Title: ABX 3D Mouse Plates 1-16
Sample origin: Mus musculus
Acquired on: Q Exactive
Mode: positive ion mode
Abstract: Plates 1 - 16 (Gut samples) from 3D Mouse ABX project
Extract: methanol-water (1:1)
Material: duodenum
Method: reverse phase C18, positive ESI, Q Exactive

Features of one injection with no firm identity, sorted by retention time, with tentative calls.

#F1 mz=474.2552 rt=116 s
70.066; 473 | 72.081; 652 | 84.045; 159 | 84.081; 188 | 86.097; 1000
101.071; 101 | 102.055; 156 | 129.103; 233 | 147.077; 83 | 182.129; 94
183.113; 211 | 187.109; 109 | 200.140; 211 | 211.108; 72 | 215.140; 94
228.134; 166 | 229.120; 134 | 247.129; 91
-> C20H36N5O8+; most likely C20H35N5O8 as [M+H]+. No structure assigned. This scan alone may not settle the call.

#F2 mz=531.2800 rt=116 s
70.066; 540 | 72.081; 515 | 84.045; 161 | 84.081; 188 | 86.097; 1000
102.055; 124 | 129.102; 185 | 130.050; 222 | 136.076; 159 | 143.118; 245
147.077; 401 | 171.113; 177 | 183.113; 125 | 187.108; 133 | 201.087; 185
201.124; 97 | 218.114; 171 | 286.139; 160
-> Fragments with one fitting formula: 86.097 C5H12N+, 72.081 C4H10N+, 70.066 C4H8N+. Possible markers: 86.097 (leucine or isoleucine immonium), 70.066 (proline immonium). No confident formula. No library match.

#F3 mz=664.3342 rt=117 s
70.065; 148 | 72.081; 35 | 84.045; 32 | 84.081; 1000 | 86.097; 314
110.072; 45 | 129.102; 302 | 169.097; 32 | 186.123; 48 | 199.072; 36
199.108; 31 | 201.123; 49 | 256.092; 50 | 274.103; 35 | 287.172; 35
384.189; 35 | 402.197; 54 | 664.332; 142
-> Ion formula probably C30H46N7O10+. Another ion of the same compound would help confirm this.

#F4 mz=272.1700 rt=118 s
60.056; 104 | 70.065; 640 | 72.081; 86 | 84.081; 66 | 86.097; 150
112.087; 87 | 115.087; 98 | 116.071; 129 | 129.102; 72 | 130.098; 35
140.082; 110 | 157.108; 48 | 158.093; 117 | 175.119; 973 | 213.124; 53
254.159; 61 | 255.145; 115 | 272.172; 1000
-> Tentatively Prolylarginine, N=C(N)NCCCC(NC(=O)C1CCCN1)C(=O)O or a related isomer (C11H21N5O3, [M+H]+).
Possible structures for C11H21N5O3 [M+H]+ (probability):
- 62% Prolylarginine, N=C(N)NCCCC(NC(=O)C1CCCN1)C(=O)O
- 38% none of these

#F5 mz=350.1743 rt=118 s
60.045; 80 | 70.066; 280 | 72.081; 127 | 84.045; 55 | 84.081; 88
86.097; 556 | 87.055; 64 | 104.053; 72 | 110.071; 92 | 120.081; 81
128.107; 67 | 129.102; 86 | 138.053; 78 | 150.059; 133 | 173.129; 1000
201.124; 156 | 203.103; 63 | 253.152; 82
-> C14H28N3O5S+; most likely C14H27N3O5S as [M+H]+. No structure assigned. Class: Carboxylic acids and derivatives.
Possible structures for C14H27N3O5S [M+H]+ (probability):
- 30% Ser-Ile-Met, CCC(C)C(NC(=O)C(N)CO)C(=O)NC(CCSC)C(=O)O
- 16% Ser-Leu-Met, CSCCC(NC(=O)C(CC(C)C)NC(=O)C(N)CO)C(=O)O
- 54% none of these

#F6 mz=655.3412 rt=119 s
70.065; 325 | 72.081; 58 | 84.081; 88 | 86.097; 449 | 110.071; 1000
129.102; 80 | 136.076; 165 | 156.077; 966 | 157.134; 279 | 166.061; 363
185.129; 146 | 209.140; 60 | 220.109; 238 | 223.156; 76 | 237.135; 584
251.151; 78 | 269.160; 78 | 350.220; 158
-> Ion formula probably C28H47N8O10+.

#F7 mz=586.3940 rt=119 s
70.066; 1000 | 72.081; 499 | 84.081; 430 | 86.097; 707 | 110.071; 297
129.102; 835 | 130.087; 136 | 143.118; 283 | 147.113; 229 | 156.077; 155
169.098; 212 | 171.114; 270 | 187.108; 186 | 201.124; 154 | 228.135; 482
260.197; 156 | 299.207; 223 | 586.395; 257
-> Tentatively CCC(C)C(NC(=O)C(CC(C)C)NC(=O)CNC(=O)C(N)C(C)C)C(=O)NCC(=O)NC(CCCCN)C(=O)O or a related isomer (C27H51N7O7, [M+H]+).

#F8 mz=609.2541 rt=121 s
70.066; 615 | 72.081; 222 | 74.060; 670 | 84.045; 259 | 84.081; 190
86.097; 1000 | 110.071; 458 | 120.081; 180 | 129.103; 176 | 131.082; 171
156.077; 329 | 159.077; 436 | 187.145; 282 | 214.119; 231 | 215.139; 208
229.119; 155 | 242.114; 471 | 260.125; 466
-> Ion formula probably C23H41N6O11S+.
